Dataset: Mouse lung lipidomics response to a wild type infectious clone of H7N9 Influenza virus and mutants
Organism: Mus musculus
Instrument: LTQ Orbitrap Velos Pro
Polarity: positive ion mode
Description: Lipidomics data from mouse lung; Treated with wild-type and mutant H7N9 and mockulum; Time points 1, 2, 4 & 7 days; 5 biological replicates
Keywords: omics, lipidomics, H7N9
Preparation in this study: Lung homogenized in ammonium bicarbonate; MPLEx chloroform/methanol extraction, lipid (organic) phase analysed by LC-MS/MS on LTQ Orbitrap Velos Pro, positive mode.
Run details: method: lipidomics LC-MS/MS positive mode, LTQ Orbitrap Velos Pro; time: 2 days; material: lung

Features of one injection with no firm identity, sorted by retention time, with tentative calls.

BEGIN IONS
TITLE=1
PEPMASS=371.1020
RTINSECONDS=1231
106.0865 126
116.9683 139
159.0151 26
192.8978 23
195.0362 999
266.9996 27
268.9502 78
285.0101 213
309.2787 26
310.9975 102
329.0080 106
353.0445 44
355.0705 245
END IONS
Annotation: Reads as siloxane background ion. This scan alone may not settle the call. (p = 0.92)

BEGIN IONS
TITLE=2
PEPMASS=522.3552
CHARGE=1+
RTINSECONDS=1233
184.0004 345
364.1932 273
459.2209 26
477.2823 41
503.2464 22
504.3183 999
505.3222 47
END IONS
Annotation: Ion formula C26H53NO7P+; adduct and structure open. This scan alone may not settle the call.

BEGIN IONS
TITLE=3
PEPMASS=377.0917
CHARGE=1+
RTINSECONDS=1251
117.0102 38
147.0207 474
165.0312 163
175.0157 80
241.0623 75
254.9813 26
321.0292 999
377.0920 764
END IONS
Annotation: Reads as calcium adduct ion (CaC17H21O7+). (p = 0.78)

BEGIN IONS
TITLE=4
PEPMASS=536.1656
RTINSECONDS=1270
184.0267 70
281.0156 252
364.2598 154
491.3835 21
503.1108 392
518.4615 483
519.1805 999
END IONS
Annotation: Reads as siloxane background ion. This scan alone may not settle the call. (p = 0.93)

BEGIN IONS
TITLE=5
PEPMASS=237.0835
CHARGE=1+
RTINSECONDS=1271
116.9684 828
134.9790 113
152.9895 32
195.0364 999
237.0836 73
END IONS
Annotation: Reads as calcium adduct ion (CaC8H21O3S+). (p = 0.93)

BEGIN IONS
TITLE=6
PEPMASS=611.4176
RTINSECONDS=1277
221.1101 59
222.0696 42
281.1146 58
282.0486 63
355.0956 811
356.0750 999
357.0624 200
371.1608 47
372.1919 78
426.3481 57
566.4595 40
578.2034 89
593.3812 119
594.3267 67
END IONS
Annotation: Reads as siloxane background ion. This scan alone may not settle the call. (p = 0.93)

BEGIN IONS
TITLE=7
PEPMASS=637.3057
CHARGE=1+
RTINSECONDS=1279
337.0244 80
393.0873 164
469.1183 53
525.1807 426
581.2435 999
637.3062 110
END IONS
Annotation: [M+H]+ of C33H50O8P2; best candidate, uncertain: CC(C)(C)c1ccc(OP2(=O)OCC3(CO2)COP(=O)(Oc2ccc(C(C)(C)C)cc2C(C)(C)C)OC3)c(C(C)(C)C)c1. This scan alone may not settle the call. (p = 0.60).
Assigned peaks: 337.0244 C11H15O8P2+ | 393.0873 C15H23O8P2+ | 469.1183 C21H27O8P2+ | 525.1807 C25H35O8P2+ | 581.2435 C29H43O8P2+ (loss of C4H8) | 637.3062 precursor
Possible structures for C33H50O8P2 [M+H]+ (probability): CC(C)(C)c1ccc(OP2(=O)OCC3(CO2)COP(=O)(Oc2ccc(C(C)(C)C)cc2C(C)(C)C)OC3)c(C(C)(C)C)c1: 0.60 | something else: 0.40

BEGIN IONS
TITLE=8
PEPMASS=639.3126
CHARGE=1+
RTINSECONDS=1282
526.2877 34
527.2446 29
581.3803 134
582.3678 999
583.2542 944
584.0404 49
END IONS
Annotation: Best ion formula, uncertain: C33H51O8P2+. What was isolated is the M+2 isotope of that ion.
